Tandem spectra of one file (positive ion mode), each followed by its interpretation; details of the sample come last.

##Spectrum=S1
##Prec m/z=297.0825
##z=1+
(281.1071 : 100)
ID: Reads as siloxane background ion. A better scan would help confirm this. Retention 2053 s. CE 35.

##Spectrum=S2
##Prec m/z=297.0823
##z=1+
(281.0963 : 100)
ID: Reads as siloxane background ion. A better scan would help confirm this. Retention 2000 s. CE 35.

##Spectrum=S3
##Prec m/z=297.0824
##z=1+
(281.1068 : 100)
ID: Reads as siloxane background ion. A better scan would help confirm this. Retention 2078 s. CE 35.

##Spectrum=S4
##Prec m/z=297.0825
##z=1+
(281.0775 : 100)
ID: Reads as siloxane background ion. A better scan would help confirm this. Retention 2090 s. CE 35.

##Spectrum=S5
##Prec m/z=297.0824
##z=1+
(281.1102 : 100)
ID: Reads as siloxane background ion. A better scan would help confirm this. Retention 1986 s. CE 35.

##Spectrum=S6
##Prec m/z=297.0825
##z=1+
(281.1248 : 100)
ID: Reads as siloxane background ion. A better scan would help confirm this. Retention 2043 s. CE 35.

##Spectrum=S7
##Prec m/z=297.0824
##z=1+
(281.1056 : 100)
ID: Reads as siloxane background ion. A better scan would help confirm this. Retention 2082 s. CE 35.

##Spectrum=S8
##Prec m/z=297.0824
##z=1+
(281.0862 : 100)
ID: Reads as siloxane background ion. A better scan would help confirm this. Retention 2092 s. CE 35.

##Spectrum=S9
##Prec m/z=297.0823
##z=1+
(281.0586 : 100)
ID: Reads as siloxane background ion. A better scan would help confirm this. Retention 2003 s. CE 35.

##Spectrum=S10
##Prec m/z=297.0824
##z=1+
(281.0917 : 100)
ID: Reads as siloxane background ion. A better scan would help confirm this. Retention 2080 s. CE 35.

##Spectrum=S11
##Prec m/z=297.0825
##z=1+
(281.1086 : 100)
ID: Reads as siloxane background ion. A better scan would help confirm this. Retention 2085 s. CE 35.

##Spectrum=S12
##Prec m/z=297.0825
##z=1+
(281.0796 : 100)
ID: Reads as siloxane background ion. A better scan would help confirm this. Retention 2055 s. CE 35.

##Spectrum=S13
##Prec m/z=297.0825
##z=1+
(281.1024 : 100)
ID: Reads as siloxane background ion. A better scan would help confirm this. Retention 2038 s. CE 35.

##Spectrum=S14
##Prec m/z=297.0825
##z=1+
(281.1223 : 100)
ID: Reads as siloxane background ion. A better scan would help confirm this. Retention 2048 s. CE 35.

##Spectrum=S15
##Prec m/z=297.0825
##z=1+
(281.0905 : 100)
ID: Reads as siloxane background ion. A better scan would help confirm this. Retention 2087 s. CE 35.

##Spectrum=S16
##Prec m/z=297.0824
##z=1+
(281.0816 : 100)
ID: Reads as siloxane background ion. A better scan would help confirm this. Retention 1995 s. CE 35.

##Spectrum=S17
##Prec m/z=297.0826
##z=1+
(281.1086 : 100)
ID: Reads as siloxane background ion. A better scan would help confirm this. Retention 2095 s. CE 35.

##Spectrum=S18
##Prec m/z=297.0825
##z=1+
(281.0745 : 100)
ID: Reads as siloxane background ion. A better scan would help confirm this. Retention 1990 s. CE 35.

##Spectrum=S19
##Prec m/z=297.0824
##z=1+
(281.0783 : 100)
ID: Reads as siloxane background ion. A better scan would help confirm this. Retention 2050 s. CE 35.

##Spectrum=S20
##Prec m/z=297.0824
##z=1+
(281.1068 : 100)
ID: Reads as siloxane background ion. A better scan would help confirm this. Retention 1998 s. CE 35.

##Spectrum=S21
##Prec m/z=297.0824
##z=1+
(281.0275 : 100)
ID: Reads as siloxane background ion. A better scan would help confirm this. Retention 2073 s. CE 35.

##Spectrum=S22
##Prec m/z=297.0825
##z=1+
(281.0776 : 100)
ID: Reads as siloxane background ion. A better scan would help confirm this. Retention 2040 s. CE 35.

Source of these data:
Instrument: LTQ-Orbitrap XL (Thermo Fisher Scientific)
Run details: a blank or control run
Project: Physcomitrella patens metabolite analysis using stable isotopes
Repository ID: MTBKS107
